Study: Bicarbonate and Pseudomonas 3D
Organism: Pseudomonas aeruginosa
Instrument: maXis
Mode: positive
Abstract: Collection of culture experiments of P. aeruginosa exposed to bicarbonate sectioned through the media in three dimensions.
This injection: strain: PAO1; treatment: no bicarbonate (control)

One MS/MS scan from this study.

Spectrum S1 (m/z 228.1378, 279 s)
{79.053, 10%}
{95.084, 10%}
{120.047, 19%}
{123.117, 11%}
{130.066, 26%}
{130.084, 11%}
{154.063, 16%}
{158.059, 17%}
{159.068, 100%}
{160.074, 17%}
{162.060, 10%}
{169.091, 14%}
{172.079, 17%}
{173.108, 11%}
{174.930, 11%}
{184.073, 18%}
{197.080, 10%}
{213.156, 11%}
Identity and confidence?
C15H18NO+; most likely C15H17NO as [M+H]+. No structure assigned.
